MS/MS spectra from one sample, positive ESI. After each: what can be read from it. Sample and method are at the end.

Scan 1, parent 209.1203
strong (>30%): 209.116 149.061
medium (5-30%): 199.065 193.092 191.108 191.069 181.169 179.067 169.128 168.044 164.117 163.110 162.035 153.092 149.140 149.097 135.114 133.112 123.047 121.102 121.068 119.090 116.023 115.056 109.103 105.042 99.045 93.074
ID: Best ion formula, uncertain: C12H17O3+. Elutes at 3.2 min.

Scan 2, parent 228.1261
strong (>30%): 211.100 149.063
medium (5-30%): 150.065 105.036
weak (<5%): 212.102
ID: Ion formula C11H18NO4+; adduct and structure open. A better scan would help confirm this. Some main peaks are unassigned, so the spectrum may be mixed. Elutes at 3.3 min.

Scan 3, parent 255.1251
strong (>30%): 149.062 [C9H9O2+]
medium (5-30%): 239.152 237.144 235.059 224.099 219.098 183.091 177.168 169.087 [C9H13O3+] 153.101 150.067 129.093 [C7H13O2+] 127.043 105.037 101.101
weak (<5%): 231.114 219.207 219.138 210.153 209.121 [C12H17O3+] 206.118 204.117 152.079 151.075 [C9H11O2+] 137.142 133.089 128.919 99.081 [C6H11O+]
ID: Best ion formula, uncertain: C13H19O5+. (p = 0.59). Elutes at 3.4 min.
Chance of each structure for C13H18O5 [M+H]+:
  20% 2-[2-(2-hydroxyethoxy)ethoxy]ethyl benzoate, O=C(OCCOCCOCCO)c1ccccc1
  80% not listed

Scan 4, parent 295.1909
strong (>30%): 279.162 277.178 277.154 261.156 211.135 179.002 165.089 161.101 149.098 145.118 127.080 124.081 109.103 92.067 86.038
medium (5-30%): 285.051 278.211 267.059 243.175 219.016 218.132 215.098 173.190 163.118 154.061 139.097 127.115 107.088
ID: Best ion formula, uncertain: C17H27O4+. A better scan would help confirm this. Some main peaks are unassigned, so the spectrum may be mixed. Elutes at 3.4 min.

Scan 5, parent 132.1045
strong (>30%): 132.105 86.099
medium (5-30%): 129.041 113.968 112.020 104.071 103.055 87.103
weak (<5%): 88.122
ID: Mass differences fit CH2O2 to 86.099. Elutes at 3.5 min.

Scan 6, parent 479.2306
strong (>30%): 281.156 [C19H21O2+] 187.112 [C13H15O+] 107.051 [C7H7O+]
medium (5-30%): 448.774 441.189 413.726 367.156 [C22H23O5+] 348.139 331.157 [C19H23O5+] 317.173 300.169 299.166 [C19H23O3+] 293.142 [C16H21O5+] 282.160 279.129 255.101 [C16H15O3+] 233.084 [C13H13O4+] 218.096 176.084 173.067 163.076 [C10H11O2+] 161.104 149.062 [C9H9O2+] 145.067 [C10H9O+] 137.061 [C8H9O2+] 133.068 123.100 84.084
ID: Best ion formula, uncertain: C25H35O9+. (p = 0.57). Elutes at 3.2 min.
Chance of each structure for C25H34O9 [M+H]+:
  38% OCC1OC(OC(CCc2ccc(O)cc2)CC(O)CCc2ccc(O)cc2)C(O)C(O)C1O
  62% not listed

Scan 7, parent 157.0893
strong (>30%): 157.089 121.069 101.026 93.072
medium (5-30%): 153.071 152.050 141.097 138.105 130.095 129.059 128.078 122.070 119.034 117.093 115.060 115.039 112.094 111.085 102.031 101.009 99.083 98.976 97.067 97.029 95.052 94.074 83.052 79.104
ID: Mass differences fit 2 H2O to 121.069, CH2O2 to 111.085, C4H8 to 101.026, C2H4O2 to 97.067. Fragments with one fitting formula: 99.083 C6H11O+, 93.072 C7H9+. Elutes at 3.4 min.

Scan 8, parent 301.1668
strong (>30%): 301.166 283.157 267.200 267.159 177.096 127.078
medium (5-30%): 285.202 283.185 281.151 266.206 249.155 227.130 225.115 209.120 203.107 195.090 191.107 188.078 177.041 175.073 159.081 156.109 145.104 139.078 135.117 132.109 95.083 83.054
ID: Mass differences fit H2O to 283.157. Elutes at 3.2 min.

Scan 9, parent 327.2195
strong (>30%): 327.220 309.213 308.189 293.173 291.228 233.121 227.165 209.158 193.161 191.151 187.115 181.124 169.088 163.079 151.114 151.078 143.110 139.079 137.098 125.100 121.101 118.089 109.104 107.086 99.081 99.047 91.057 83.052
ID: Best ion formula, uncertain: C18H31O5+. Some main peaks are unassigned, so the spectrum may be mixed. Elutes at 3.4 min.

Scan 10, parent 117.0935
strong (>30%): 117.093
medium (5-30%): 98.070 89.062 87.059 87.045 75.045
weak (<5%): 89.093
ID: Mass differences fit C2H4 to 89.062. Fragments with one fitting formula: 89.062 C4H9O2+, 87.045 C4H7O2+, 75.045 C3H7O2+. Elutes at 3.4 min.

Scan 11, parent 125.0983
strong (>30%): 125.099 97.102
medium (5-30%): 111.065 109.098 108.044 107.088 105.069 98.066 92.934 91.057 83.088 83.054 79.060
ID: Mass differences fit H2O to 107.088, CO to 97.102, C2H2O to 83.088. Fragments with one fitting formula: 107.088 C8H11+, 97.102 C7H13+. Elutes at 3.3 min.

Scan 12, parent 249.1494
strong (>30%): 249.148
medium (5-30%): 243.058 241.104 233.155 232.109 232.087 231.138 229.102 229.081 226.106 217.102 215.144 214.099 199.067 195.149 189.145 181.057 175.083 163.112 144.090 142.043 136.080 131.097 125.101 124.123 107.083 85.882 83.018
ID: Best ion formula, uncertain: C15H21O3+. A better scan would help confirm this. Some main peaks are unassigned, so the spectrum may be mixed. Elutes at 3.5 min.

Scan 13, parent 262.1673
strong (>30%): 227.130 [C12H19O4+] 209.117 [C12H17O3+]
medium (5-30%): 246.150 244.175 243.159 228.135 227.163 221.157 221.115 219.104 217.147 [C11H21O4+] 209.183 207.147 197.050 191.108 [C12H15O2+] 187.132 183.140 [C11H19O2+] 182.134 181.124 [C11H17O2+] 174.064 163.115 154.138 153.133 149.096 [C10H13O+] 123.122 112.045 109.101 [C8H13+] 99.047
ID: Best ion formula, uncertain: C12H24NO5+. (p = 0.87). Elutes at 3.3 min.

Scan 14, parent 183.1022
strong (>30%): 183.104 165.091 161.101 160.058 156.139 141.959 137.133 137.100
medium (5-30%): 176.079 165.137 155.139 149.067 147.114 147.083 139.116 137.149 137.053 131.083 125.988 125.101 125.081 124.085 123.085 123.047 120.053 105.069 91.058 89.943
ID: Best ion formula, uncertain: C10H15O3+. Some main peaks are unassigned, so the spectrum may be mixed. Elutes at 3.3 min.

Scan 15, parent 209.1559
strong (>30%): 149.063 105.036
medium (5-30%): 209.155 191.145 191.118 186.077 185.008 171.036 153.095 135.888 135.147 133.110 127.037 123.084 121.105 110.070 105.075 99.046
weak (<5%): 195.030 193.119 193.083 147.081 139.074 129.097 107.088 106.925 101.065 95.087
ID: Ion formula C13H21O2+; adduct and structure open. A better scan would help confirm this. Some main peaks are unassigned, so the spectrum may be mixed. Elutes at 3.4 min.

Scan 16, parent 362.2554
strong (>30%): 309.206 [C18H29O4+] 163.078 [C10H11O2+] 105.035 [C7H5O+]
medium (5-30%): 362.252 343.175 329.206 327.224 326.229 325.200 325.158 307.190 291.200 [C18H27O3+] 283.136 283.091 209.154 181.088 [C10H13O3+] 171.108 164.080 163.113 [C11H15O+] 157.121 151.078 [C9H11O2+] 140.081 137.062 [C8H9O2+] 127.113 [C8H15O+] 127.076 [C7H11O2+] 125.100 101.063 99.046 [C5H7O2+]
ID: Best ion formula, uncertain: C18H36NO6+. The call may need more than this one scan. (p = 0.62). Elutes at 3.3 min.

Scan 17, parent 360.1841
strong (>30%): 163.077 [C10H11O2+]
medium (5-30%): 343.204 343.149 331.160 [C19H23O5+] 327.217 325.207 325.171 309.174 307.203 305.189 286.101 285.115 [C17H17O4+] 255.108 243.166 227.193 221.148 205.126 [C13H17O2+] 190.123 [C12H16NO+] 169.089 [C9H13O3+] 168.075 164.080 151.073 146.092 139.078 118.090 106.036 105.037 93.071 [C7H9+]
ID: Best ion formula, uncertain: C20H26NO5+. A better scan would help confirm this. (p = 0.87). Elutes at 3.2 min.

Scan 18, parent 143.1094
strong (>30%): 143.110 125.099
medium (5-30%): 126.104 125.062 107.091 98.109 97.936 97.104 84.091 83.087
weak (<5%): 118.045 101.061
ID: Mass differences fit H2O to 125.099, CH2O2 to 97.104. Fragments with one fitting formula: 125.099 C8H13O+, 97.104 C7H13+, 83.087 C6H11+. Elutes at 3.3 min.

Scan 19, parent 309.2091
strong (>30%): 309.209 [C18H29O4+ precursor] 307.198 307.146 293.211 293.178 [C17H25O4+] 292.160 291.201 [C18H27O3+] 282.127 275.206 275.171 273.190 [C18H25O2+] 252.151 247.182 233.154 [C15H21O2+] 203.145 [C14H19O+] 197.137 177.091 [C11H13O2+] 173.137 169.090 163.112 [C11H15O+] 159.119 [C12H15+] 151.112 [C10H15O+] 145.103 [C11H13+] 139.041 [C7H7O3+] 127.078 [C7H11O2+] 123.082 [C8H11O+] 113.066 93.071 [C7H9+]
ID: Best ion formula, uncertain: C18H29O4+. (p = 0.81). Elutes at 3.4 min.

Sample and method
Organism or sample type: Homo sapiens
Mass spectrometer: maXis
Preparation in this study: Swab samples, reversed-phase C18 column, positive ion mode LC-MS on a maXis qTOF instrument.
Material: swab, eye
Method: C18 column, positive mode, maXis
Title: Surferbiome Morocco
Repository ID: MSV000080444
